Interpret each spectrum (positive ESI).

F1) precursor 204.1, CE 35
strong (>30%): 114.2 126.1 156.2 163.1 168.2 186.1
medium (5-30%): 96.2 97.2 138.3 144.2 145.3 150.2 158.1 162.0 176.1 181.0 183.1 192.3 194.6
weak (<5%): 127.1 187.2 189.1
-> Best ion formula, uncertain: C8H14NO5+. This spectrum alone may not be enough to confirm it. It comes off at 11.4 min.

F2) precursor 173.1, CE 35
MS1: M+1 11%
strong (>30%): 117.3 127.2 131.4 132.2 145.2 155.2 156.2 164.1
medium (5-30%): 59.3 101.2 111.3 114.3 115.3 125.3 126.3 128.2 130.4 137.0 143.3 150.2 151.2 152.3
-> Best ion formula, uncertain: C8H17N2O2+. This spectrum alone may not be enough to confirm it. It comes off at 11.4 min.

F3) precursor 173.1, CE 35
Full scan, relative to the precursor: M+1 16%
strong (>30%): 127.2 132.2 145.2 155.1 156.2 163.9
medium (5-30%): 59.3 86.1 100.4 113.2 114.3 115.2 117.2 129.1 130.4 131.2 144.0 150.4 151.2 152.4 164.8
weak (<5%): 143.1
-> Best ion formula, uncertain: C8H17N2O2+. This spectrum alone may not be enough to confirm it. It comes off at 11.5 min.

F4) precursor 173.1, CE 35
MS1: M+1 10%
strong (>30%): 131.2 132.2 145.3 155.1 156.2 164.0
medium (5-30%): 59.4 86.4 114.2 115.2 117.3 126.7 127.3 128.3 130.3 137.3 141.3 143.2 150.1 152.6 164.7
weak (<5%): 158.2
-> Best ion formula, uncertain: C8H17N2O2+. This spectrum alone may not be enough to confirm it. It comes off at 11.5 min.

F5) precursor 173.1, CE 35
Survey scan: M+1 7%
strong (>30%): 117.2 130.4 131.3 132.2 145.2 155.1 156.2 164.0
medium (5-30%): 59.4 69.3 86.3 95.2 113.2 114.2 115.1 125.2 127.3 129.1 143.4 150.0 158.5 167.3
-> Best ion formula, uncertain: C8H17N2O2+. This spectrum alone may not be enough to confirm it. It comes off at 11.5 min.

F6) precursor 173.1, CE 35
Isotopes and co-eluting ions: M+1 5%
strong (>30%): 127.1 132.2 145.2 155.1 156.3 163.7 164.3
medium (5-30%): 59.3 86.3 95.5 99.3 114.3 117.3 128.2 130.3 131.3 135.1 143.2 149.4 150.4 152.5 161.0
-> Best ion formula, uncertain: C8H17N2O2+. This spectrum alone may not be enough to confirm it. It comes off at 11.6 min.

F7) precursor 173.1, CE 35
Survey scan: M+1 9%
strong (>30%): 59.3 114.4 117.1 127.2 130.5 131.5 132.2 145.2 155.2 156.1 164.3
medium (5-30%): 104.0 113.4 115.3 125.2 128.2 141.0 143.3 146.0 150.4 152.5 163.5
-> Best ion formula, uncertain: C8H17N2O2+. This spectrum alone may not be enough to confirm it. It comes off at 11.6 min.

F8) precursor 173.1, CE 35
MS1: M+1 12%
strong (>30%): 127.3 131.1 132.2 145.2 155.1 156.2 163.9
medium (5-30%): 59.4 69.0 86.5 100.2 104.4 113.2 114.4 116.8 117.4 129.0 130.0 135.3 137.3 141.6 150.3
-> Best ion formula, uncertain: C8H17N2O2+. This spectrum alone may not be enough to confirm it. It comes off at 11.7 min.

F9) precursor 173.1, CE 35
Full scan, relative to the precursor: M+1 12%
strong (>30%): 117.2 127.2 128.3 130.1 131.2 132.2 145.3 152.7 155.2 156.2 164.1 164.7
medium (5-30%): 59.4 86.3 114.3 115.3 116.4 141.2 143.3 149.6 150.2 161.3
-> Best ion formula, uncertain: C8H17N2O2+. This spectrum alone may not be enough to confirm it. It comes off at 11.7 min.

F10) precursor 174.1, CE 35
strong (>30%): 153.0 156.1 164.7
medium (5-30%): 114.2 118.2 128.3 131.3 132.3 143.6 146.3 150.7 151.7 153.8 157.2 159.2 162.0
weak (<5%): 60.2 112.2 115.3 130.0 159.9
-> Best ion formula, uncertain: C9H20NS+. This spectrum alone may not be enough to confirm it. It comes off at 11.7 min.

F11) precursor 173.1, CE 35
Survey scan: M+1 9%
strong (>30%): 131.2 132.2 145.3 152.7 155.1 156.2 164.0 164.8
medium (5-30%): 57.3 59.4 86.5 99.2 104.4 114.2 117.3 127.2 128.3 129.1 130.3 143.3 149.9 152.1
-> Best ion formula, uncertain: C8H17N2O2+. This spectrum alone may not be enough to confirm it. It comes off at 11.7 min.

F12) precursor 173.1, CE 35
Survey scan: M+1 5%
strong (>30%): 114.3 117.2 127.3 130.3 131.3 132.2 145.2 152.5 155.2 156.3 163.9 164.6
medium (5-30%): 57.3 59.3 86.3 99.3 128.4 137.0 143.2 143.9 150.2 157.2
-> Best ion formula, uncertain: C8H17N2O2+. This spectrum alone may not be enough to confirm it. It comes off at 11.7 min.

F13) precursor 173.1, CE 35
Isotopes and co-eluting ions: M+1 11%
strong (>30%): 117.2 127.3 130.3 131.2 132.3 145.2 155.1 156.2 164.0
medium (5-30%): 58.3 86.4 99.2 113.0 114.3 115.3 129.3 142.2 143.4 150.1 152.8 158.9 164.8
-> Best ion formula, uncertain: C8H17N2O2+. This spectrum alone may not be enough to confirm it. It comes off at 11.8 min.

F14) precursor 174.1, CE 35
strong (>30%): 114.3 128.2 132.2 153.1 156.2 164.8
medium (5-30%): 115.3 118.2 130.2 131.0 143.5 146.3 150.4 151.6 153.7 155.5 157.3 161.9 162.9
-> Best ion formula, uncertain: C9H20NS+. This spectrum alone may not be enough to confirm it. It comes off at 11.8 min.

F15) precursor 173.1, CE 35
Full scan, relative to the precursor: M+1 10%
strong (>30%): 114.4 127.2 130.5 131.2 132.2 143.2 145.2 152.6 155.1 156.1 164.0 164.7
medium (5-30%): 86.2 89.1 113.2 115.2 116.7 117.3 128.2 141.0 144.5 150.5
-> Best ion formula, uncertain: C8H17N2O2+. This spectrum alone may not be enough to confirm it. It comes off at 11.8 min.

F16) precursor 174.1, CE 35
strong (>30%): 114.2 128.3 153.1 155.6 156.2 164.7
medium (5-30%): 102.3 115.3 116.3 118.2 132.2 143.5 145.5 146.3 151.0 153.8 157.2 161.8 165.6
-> Best ion formula, uncertain: C9H20NS+. This spectrum alone may not be enough to confirm it. It comes off at 11.8 min.

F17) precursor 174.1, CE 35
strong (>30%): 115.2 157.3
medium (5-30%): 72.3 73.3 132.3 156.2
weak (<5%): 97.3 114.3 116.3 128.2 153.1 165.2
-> Best ion formula, uncertain: C9H20NS+. This spectrum alone may not be enough to confirm it. It comes off at 11.9 min.

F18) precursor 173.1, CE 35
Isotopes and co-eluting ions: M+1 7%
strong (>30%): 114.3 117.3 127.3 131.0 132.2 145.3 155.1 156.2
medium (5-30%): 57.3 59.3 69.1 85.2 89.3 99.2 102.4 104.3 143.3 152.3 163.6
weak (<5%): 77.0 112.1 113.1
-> Best ion formula, uncertain: C8H17N2O2+. This spectrum alone may not be enough to confirm it. It comes off at 12.0 min.

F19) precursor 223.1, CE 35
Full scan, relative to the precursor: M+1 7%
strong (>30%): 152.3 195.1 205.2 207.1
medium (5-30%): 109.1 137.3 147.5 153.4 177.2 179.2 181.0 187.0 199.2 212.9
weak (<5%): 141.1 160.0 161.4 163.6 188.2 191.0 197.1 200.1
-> Best ion formula, uncertain: C11H15N2O3+. This spectrum alone may not be enough to confirm it. It comes off at 12.0 min.

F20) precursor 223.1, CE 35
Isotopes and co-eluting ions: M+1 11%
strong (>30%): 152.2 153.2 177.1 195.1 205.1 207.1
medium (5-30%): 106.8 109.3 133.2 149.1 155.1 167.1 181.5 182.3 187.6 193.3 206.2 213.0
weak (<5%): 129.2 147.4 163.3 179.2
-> Best ion formula, uncertain: C11H15N2O3+. This spectrum alone may not be enough to confirm it. It comes off at 12.1 min.

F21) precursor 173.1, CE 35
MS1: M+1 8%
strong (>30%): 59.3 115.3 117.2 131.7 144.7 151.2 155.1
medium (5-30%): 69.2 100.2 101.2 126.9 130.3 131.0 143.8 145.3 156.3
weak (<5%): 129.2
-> Best ion formula, uncertain: C8H17N2O2+. This spectrum alone may not be enough to confirm it. It comes off at 12.1 min.

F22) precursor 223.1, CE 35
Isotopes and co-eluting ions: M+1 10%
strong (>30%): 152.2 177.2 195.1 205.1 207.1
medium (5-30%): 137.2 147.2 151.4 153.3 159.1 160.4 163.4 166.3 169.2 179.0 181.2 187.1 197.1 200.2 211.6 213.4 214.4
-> Best ion formula, uncertain: C11H15N2O3+. This spectrum alone may not be enough to confirm it. It comes off at 12.1 min.

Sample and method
Study organism: Spinacia oleracea
Instrument: LTQ-FT (Thermo Fisher Scientific)
Sample: cultivar: Kurohaminstarland; organism: Spinacia oleracea; tissue: leaf
Title: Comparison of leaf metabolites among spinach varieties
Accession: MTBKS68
